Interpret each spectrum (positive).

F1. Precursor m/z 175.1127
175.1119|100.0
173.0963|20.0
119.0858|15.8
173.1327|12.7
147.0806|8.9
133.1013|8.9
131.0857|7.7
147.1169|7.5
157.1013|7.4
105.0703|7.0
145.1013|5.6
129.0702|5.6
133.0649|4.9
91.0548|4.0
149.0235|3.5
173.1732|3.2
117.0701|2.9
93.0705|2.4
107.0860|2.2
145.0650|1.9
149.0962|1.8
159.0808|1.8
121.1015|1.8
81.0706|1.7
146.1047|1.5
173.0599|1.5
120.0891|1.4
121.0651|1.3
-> The ion is C12H15O+. RT = 8.6 min.
Peak formulas, by exact mass: 81.0706 C6H9+ loss of C6H6O; 91.0548 C7H7+ loss of C5H8O; 93.0705 C7H9+ loss of C5H6O; 105.0703 C8H9+ loss of C4H6O; 107.0860 C8H11+ loss of C4H4O; 117.0701 C9H9+ loss of C3H6O; 119.0858 C9H11+ loss of C3H4O; 121.0651 C8H9O+ loss of C4H6; 129.0702 C10H9+ loss of C2H6O; 131.0857 C10H11+ loss of C2H4O; 133.0649 C9H9O+ loss of C3H6; 133.1013 C10H13+ loss of C2H2O; 145.0650 C10H9O+ loss of C2H6; 145.1013 C11H13+ loss of CH2O; 147.0806 C10H11O+ loss of C2H4; 147.1169 C11H15+ loss of CO; 149.0962 C10H13O+ loss of C2H2; 157.1013 C12H13+ loss of H2O; 159.0808 C11H11O+ loss of CH4; 175.1119 C12H15O+ precursor

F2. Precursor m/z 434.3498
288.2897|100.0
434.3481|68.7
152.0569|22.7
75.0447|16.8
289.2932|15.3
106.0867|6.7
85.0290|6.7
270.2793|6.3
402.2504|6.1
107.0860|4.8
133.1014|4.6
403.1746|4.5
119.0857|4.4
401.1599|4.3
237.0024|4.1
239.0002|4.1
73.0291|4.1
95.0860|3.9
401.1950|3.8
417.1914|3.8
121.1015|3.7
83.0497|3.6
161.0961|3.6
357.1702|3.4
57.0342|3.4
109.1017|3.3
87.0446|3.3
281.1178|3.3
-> The ion is C23H48NO6+. A better scan would help confirm this. RT = 8.6 min.
Peak formulas, by exact mass: 73.0291 C3H5O2+; 75.0447 C3H7O2+; 85.0290 C4H5O2+; 106.0867 C4H12NO2+; 107.0860 C8H11+; 119.0857 C9H11+; 133.1014 C10H13+; 270.2793 C17H36NO+; 288.2897 C17H38NO2+; 434.3481 C23H48NO6+ precursor

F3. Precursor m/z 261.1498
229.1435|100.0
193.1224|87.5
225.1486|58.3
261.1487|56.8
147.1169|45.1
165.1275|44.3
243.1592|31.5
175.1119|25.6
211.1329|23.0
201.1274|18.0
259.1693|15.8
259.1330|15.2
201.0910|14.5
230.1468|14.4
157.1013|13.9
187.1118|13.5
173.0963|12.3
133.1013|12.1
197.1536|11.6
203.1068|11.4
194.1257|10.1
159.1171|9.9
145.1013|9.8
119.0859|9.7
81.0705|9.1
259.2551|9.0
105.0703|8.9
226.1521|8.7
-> The ion is C16H21O3+. RT = 8.7 min.
Peak formulas, by exact mass: 81.0705 C6H9+; 105.0703 C8H9+; 119.0859 C9H11+; 133.1013 C10H13+; 145.1013 C11H13+; 147.1169 C11H15+; 157.1013 C12H13+; 159.1171 C12H15+; 165.1275 C11H17O+ loss of C5H4O2; 173.0963 C12H13O+ loss of C4H8O2; 175.1119 C12H15O+ loss of C4H6O2; 187.1118 C13H15O+ loss of C3H6O2; 193.1224 C12H17O2+ loss of C4H4O; 201.0910 C13H13O2+ loss of C3H8O; 201.1274 C14H17O+ loss of C2H4O2; 203.1068 C13H15O2+ loss of C3H6O; 211.1329 C12H19O3+ loss of C4H2; 261.1487 C16H21O3+ precursor

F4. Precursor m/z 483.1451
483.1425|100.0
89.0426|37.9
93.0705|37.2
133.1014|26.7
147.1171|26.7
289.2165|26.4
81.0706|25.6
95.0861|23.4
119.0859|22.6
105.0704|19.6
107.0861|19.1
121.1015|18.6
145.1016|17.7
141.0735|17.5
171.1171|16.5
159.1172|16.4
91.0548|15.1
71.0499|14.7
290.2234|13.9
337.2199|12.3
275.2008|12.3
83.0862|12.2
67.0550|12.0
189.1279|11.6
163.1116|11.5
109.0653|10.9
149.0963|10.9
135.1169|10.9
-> By mass alone: 171.1171 C13H15+, 159.1172 C12H15+, 147.1171 C11H15+, 145.1016 C11H13+, 135.1169 C10H15+, 133.1014 C10H13+, 119.0859 C9H11+, 109.0653 C7H9O+, 107.0861 C8H11+, 105.0704 C8H9+, 95.0861 C7H11+, 93.0705 C7H9+, 91.0548 C7H7+, 83.0862 C6H11+, 81.0706 C6H9+, 71.0499 C4H7O+, 67.0550 C5H7+. Possible markers: 91.0548 (benzyl or tropylium). RT = 8.7 min

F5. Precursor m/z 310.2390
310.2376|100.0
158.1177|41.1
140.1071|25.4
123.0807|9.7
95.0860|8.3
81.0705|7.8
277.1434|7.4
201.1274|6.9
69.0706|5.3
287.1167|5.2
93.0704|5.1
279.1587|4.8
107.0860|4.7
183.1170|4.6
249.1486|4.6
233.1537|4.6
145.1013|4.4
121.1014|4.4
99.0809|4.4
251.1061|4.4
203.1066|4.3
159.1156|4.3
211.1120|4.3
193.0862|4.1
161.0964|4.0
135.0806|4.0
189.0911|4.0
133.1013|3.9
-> Tentative composition C18H32NO3+. RT = 8.7 min.
Peak formulas, by exact mass: 69.0706 C5H9+; 81.0705 C6H9+; 93.0704 C7H9+; 95.0860 C7H11+; 99.0809 C6H11O+; 107.0860 C8H11+; 123.0807 C8H11O+; 133.1013 C10H13+; 135.0806 C9H11O+; 140.1071 C8H14NO+; 145.1013 C11H13+; 158.1177 C8H16NO2+; 161.0964 C11H13O+; 233.1537 C15H21O2+ loss of C3H11NO; 310.2376 C18H32NO3+ precursor

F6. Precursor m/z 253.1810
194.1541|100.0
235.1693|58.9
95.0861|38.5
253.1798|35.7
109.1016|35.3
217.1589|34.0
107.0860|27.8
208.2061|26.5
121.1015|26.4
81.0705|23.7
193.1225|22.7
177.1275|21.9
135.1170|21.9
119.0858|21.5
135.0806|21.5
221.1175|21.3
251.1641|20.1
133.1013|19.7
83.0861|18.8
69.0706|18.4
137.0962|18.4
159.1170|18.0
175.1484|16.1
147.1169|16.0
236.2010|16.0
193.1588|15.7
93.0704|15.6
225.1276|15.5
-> Likely formula C15H24O3 ([M+H]+, ion C15H25O3+). RT = 8.7 min.
Peak formulas, by exact mass: 69.0706 C5H9+; 81.0705 C6H9+; 83.0861 C6H11+; 93.0704 C7H9+; 95.0861 C7H11+; 107.0860 C8H11+; 109.1016 C8H13+; 119.0858 C9H11+; 133.1013 C10H13+; 135.0806 C9H11O+; 135.1170 C10H15+; 137.0962 C9H13O+; 147.1169 C11H15+; 159.1170 C12H15+ loss of C3H10O3; 175.1484 C13H19+ loss of C2H6O3; 177.1275 C12H17O+ loss of C3H8O2; 193.1225 C12H17O2+ loss of C3H8O; 193.1588 C13H21O+ loss of C2H4O2; 217.1589 C15H21O+ loss of 2 H2O; 235.1693 C15H23O2+ loss of H2O; 253.1798 C15H25O3+ precursor

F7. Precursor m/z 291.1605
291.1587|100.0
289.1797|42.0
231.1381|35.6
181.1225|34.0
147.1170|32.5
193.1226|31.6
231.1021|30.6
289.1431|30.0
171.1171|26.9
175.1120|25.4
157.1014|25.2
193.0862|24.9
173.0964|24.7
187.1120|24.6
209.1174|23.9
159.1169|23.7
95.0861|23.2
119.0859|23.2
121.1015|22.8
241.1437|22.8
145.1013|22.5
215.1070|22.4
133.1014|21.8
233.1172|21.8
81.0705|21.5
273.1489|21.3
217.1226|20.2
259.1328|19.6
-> Likely formula C17H22O4 ([M+H]+, ion C17H23O4+). RT = 8.8 min.
Peak formulas, by exact mass: 81.0705 C6H9+; 95.0861 C7H11+; 119.0859 C9H11+; 133.1014 C10H13+; 145.1013 C11H13+; 147.1170 C11H15+; 157.1014 C12H13+; 159.1169 C12H15+; 171.1171 C13H15+; 173.0964 C12H13O+; 175.1120 C12H15O+; 181.1225 C11H17O2+; 187.1120 C13H15O+; 193.0862 C11H13O3+ loss of C6H10O; 193.1226 C12H17O2+ loss of C5H6O2; 209.1174 C12H17O3+ loss of C5H6O; 215.1070 C14H15O2+ loss of C3H8O2; 217.1226 C14H17O2+ loss of C3H6O2; 231.1021 C14H15O3+ loss of C3H8O; 231.1381 C15H19O2+ loss of C2H4O2; 233.1172 C14H17O3+ loss of C3H6O; 241.1437 C13H21O4+ loss of C4H2; 259.1328 C16H19O3+ loss of CH4O; 273.1489 C17H21O3+ loss of H2O; 291.1587 C17H23O4+ precursor

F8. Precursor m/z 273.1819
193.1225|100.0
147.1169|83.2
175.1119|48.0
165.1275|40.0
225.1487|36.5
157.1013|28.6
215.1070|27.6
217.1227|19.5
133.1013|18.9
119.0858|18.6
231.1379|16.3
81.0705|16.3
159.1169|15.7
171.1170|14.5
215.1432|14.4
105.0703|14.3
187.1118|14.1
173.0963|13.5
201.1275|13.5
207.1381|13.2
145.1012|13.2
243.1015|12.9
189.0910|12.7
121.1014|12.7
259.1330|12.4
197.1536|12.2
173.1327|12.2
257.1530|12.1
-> By mass alone: 147.1169 C11H15+, 133.1013 C10H13+, 119.0858 C9H11+, 105.0703 C8H9+, 81.0705 C6H9+. Formula candidates: C13H25N2O4+, score 0.32. RT = 8.8 min

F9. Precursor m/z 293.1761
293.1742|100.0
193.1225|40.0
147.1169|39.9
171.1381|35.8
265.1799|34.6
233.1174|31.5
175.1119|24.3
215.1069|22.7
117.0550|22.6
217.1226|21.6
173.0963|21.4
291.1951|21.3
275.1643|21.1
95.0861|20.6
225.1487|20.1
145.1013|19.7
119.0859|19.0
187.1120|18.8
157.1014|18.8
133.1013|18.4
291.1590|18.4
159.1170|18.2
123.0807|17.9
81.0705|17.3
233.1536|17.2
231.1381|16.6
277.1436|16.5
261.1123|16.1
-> Likely formula C17H24O4 ([M+H]+, ion C17H25O4+). RT = 8.8 min.
Peak formulas, by exact mass: 81.0705 C6H9+; 95.0861 C7H11+; 117.0550 C5H9O3+; 119.0859 C9H11+; 123.0807 C8H11O+; 133.1013 C10H13+; 145.1013 C11H13+; 147.1169 C11H15+; 157.1014 C12H13+; 159.1170 C12H15+; 171.1381 C10H19O2+; 173.0963 C12H13O+; 175.1119 C12H15O+; 187.1120 C13H15O+; 193.1225 C12H17O2+; 215.1069 C14H15O2+ loss of C3H10O2; 217.1226 C14H17O2+ loss of C3H8O2; 225.1487 C13H21O3+ loss of C4H4O; 231.1381 C15H19O2+ loss of C2H6O2; 233.1174 C14H17O3+ loss of C3H8O; 233.1536 C15H21O2+ loss of C2H4O2; 265.1799 C16H25O3+ loss of CO; 275.1643 C17H23O3+ loss of H2O; 277.1436 C16H21O4+ loss of CH4; 293.1742 C17H25O4+ precursor

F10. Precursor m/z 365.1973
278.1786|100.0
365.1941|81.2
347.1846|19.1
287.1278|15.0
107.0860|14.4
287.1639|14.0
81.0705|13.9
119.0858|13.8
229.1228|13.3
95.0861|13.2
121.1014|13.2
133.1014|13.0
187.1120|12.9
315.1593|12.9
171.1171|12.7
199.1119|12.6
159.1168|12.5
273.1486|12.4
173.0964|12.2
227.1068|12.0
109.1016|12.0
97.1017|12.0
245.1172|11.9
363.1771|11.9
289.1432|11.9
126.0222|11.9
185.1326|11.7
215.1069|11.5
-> Losses from the precursor: C6H12O6 to 185.1326. By mass alone: 171.1171 C13H15+, 159.1168 C12H15+, 133.1014 C10H13+, 119.0858 C9H11+, 109.1016 C8H13+, 107.0860 C8H11+, 97.1017 C7H13+, 95.0861 C7H11+, 81.0705 C6H9+. RT = 8.8 min

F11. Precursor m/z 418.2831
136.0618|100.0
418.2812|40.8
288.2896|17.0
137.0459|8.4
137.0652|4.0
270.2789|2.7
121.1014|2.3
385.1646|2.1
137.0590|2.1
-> Tentative composition C22H36N5O3+. RT = 8.9 min.
Peak formulas, by exact mass: 136.0618 C5H6N5+; 137.0459 C5H5N4O+; 418.2812 C22H36N5O3+ precursor
Chance of each structure for C22H35N5O3 [M+H]+: CCCCCCCCCCCC(=O)Nc1ncnc2c1ncn2C1CCC(CO)O1 (0.18); COC(=O)CCCCCCCCCCCCCCC(=O)Nc1ncnc2nc[nH]c12 (in silico) (0.07); O=C(O)CCCCCCCCCCCCCCCC(=O)Nc1ncnc2nc[nH]c12 (in silico) (0.04); other (0.71)

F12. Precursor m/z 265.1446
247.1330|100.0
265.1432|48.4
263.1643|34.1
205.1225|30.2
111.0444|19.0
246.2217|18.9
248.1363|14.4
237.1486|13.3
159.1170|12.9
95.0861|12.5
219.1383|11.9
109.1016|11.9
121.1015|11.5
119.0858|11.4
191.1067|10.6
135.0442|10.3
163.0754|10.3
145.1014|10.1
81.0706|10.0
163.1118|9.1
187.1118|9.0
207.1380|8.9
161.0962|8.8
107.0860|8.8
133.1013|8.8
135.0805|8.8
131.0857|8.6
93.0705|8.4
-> Likely formula C15H20O4 ([M+H]+, ion C15H21O4+). RT = 8.9 min.
Peak formulas, by exact mass: 81.0706 C6H9+; 93.0705 C7H9+; 95.0861 C7H11+; 107.0860 C8H11+; 109.1016 C8H13+; 111.0444 C6H7O2+; 119.0858 C9H11+; 131.0857 C10H11+; 133.1013 C10H13+; 135.0442 C8H7O2+; 135.0805 C9H11O+; 145.1014 C11H13+; 159.1170 C12H15+; 161.0962 C11H13O+; 163.0754 C10H11O2+; 163.1118 C11H15O+; 187.1118 C13H15O+ loss of C2H6O3; 191.1067 C12H15O2+ loss of C3H6O2; 205.1225 C13H17O2+ loss of C2H4O2; 207.1380 C13H19O2+ loss of C2H2O2; 219.1383 C14H19O2+ loss of CH2O2; 237.1486 C14H21O3+ loss of CO; 247.1330 C15H19O3+ loss of H2O; 265.1432 C15H21O4+ precursor

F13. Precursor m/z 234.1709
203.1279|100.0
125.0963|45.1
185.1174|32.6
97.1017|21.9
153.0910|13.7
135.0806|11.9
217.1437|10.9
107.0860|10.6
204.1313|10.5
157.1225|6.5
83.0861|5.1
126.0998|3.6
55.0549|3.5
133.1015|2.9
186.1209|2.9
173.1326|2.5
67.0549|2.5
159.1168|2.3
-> [M+NH4]+ of C11H20O4; best candidate, uncertain: Dimethyl azelate, COC(=O)CCCCCCCC(=O)OC. Class: Fatty Acyls. RT = 9.0 min.
Peak formulas, by exact mass: 83.0861 C6H11+; 97.1017 C7H13+; 107.0860 C8H11+; 125.0963 C8H13O+; 135.0806 C9H11O+ loss of C2H13NO3; 153.0910 C9H13O2+ loss of C2H11NO2; 157.1225 C9H17O2+ loss of C2H7NO2; 185.1174 C10H17O3+ loss of CH7NO; 203.1279 C10H19O4+ loss of CH5N; 217.1437 C11H21O4+ loss of NH3
Chance of each structure for C11H20O4 [M+NH4]+: Dimethyl azelate, COC(=O)CCCCCCCC(=O)OC (0.51); 10-Methoxy-10-oxodecanoic acid, COC(=O)CCCCCCCCC(=O)O (0.06); other (0.43)

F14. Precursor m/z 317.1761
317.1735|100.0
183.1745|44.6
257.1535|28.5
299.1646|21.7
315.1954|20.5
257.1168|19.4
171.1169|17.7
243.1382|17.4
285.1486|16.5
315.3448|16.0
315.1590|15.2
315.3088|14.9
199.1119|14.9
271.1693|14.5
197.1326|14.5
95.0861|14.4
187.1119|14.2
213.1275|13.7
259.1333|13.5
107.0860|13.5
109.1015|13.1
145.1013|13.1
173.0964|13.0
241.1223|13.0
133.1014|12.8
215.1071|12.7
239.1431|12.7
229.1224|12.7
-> The ion is C19H25O4+. RT = 9.1 min.
Peak formulas, by exact mass: 95.0861 C7H11+; 107.0860 C8H11+; 109.1015 C8H13+; 133.1014 C10H13+; 145.1013 C11H13+; 171.1169 C13H15+; 173.0964 C12H13O+; 187.1119 C13H15O+; 197.1326 C15H17+; 199.1119 C14H15O+; 213.1275 C15H17O+; 215.1071 C14H15O2+; 229.1224 C15H17O2+ loss of C4H8O2; 239.1431 C17H19O+ loss of C2H6O3; 241.1223 C16H17O2+ loss of C3H8O2; 243.1382 C16H19O2+ loss of C3H6O2; 257.1168 C16H17O3+ loss of C3H8O; 257.1535 C17H21O2+ loss of C2H4O2; 259.1333 C16H19O3+ loss of C3H6O; 271.1693 C18H23O2+ loss of CH2O2; 285.1486 C18H21O3+ loss of CH4O; 299.1646 C19H23O3+ loss of H2O; 317.1735 C19H25O4+ precursor

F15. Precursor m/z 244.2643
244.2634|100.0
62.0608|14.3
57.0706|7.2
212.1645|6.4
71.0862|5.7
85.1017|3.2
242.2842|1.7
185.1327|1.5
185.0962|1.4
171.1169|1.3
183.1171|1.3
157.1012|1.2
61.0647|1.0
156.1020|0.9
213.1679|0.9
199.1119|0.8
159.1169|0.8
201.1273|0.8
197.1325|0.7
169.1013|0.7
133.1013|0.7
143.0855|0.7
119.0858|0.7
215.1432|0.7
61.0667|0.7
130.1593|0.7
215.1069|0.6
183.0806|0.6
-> Likely formula C15H33NO ([M+H]+, ion C15H34NO+). RT = 9.1 min.
Peak formulas, by exact mass: 57.0706 C4H9+; 61.0647 C3H9O+; 62.0608 C2H8NO+; 71.0862 C5H11+; 85.1017 C6H13+; 130.1593 C8H20N+; 244.2634 C15H34NO+ precursor
Chance of each structure for C15H33NO [M+H]+: 2-(tridecan-2-ylamino)ethanol, CCCCCCCCCCCC(C)NCCO (0.13); other (0.87)

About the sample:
Listed for the study as a whole: Synechococcus, environmental samples
Instrument: Q Exactive HF-X
Preparation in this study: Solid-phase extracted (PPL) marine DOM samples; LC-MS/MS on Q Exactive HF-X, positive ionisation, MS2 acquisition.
Method: positive mode, MS2, Q Exactive HF-X
Data set: DOM Interlab-LCMS 2021 - lab 18
